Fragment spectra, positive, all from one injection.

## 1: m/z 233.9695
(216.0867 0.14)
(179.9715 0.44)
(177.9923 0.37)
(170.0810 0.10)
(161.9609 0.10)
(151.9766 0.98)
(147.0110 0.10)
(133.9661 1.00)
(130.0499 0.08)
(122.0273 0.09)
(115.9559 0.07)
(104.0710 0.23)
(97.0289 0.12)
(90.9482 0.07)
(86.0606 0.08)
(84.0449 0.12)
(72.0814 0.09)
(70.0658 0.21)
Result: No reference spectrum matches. Formula: undetermined. Observed at 0.3 min.

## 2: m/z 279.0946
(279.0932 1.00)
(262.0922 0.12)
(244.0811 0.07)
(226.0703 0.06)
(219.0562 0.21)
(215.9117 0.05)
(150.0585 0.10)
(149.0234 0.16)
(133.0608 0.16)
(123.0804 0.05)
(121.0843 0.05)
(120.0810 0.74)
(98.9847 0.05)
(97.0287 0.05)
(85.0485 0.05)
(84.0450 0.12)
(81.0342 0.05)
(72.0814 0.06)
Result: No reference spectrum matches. Formula: undetermined. By mass alone: 123.0804 C8H11O+, 120.0810 C8H10N+, 97.0287 C5H5O2+, 84.0450 C4H6NO+, 81.0342 C5H5O+, 72.0814 C4H10N+. Observed at 0.4 min.

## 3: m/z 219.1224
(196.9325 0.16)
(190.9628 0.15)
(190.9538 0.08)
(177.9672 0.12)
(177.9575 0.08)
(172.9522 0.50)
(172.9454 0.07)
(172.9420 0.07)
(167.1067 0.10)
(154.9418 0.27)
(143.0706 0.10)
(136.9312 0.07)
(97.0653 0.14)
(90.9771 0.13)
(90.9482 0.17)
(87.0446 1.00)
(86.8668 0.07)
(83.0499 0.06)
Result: Ion formula probably C10H19O5+. The call may need more than this one scan. Much of the strong signal is not assigned to this ion. Observed at 1.4 min.

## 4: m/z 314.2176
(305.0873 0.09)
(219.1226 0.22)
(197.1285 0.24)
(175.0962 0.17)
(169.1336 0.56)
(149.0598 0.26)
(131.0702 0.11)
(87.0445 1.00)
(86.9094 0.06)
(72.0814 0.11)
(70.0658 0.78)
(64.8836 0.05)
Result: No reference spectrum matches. Formula: undetermined. By mass alone: 169.1336 C9H17N2O+, 87.0445 C4H7O2+, 72.0814 C4H10N+. Observed at 1.4 min.

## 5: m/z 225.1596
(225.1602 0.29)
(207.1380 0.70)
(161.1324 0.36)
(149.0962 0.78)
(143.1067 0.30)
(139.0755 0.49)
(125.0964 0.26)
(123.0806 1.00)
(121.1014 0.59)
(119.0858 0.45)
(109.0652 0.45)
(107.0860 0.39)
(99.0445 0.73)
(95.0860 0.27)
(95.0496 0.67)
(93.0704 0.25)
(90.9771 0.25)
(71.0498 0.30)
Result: Ion formula probably C12H21N2O2+. Confidence 0.78. Observed at 2.4 min.
Peak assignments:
  71.0498: C4H7O+ loss of C8H14N2O
  93.0704: C7H9+ loss of C5H12N2O2
  95.0496: C6H7O+ loss of C6H14N2O
  95.0860: C7H11+ loss of C5H10N2O2
  99.0445: C5H7O2+ loss of C7H14N2
  107.0860: C8H11+ loss of C4H10N2O2
  109.0652: C7H9O+ loss of C5H12N2O
  119.0858: C9H11+ loss of C3H10N2O2
  121.1014: C9H13+ loss of C3H8N2O2
  123.0806: C8H11O+ loss of C4H10N2O
  125.0964: C8H13O+ loss of C4H8N2O
  139.0755: C8H11O2+ loss of C4H10N2
  143.1067: C8H15O2+ loss of C4H6N2
  149.0962: C10H13O+ loss of C2H8N2O
  225.1602: precursor

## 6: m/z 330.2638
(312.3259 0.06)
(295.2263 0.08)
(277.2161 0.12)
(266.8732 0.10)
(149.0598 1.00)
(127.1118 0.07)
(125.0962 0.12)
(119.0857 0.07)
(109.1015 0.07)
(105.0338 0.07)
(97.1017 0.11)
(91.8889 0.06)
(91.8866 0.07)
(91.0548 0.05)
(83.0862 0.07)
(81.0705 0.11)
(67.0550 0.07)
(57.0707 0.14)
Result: Likely formula C18H32O4 ([M+NH4]+, ion C18H36NO4+). Confidence 0.89. Observed at 5.6 min.
Peak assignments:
  57.0707: C4H9+
  67.0550: C5H7+
  81.0705: C6H9+
  83.0862: C6H11+
  91.0548: C7H7+
  97.1017: C7H13+
  105.0338: C7H5O+
  109.1015: C8H13+
  119.0857: C9H11+
  125.0962: C8H13O+
  127.1118: C8H15O+
  149.0598: C9H9O2+ loss of C9H27NO2
  277.2161: C18H29O2+ loss of 2 H2O + NH3

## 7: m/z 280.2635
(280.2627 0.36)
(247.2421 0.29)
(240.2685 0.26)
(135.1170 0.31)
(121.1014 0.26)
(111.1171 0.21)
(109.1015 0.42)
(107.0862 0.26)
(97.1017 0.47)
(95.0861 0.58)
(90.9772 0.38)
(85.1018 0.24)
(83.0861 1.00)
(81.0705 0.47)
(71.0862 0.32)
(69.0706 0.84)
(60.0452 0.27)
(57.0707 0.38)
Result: Tentatively the lipid FA 18:2 amide (C18H33NO, [M+H]+). Confidence 0.63. Observed at 7.0 min.
Peak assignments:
  57.0707: C4H9+
  60.0452: C2H6NO+
  69.0706: C5H9+
  71.0862: C5H11+
  81.0705: C6H9+ loss of C12H25NO
  83.0861: C6H11+ loss of C12H23NO
  85.1018: C6H13+ loss of C12H21NO
  95.0861: C7H11+ loss of C11H23NO
  97.1017: C7H13+ loss of C11H21NO
  107.0862: C8H11+ loss of C10H23NO
  109.1015: C8H13+ loss of C10H21NO
  111.1171: C8H15+ loss of C10H19NO
  121.1014: C9H13+ loss of C9H21NO
  135.1170: C10H15+ loss of C8H19NO
  280.2627: precursor

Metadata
Sample origin: Homo sapiens
Mass spectrometer: Q Exactive
Study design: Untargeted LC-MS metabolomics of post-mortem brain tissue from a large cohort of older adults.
Run details: material: brain tissue
Study: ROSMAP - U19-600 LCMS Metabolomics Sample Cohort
Tags: brain
Accession: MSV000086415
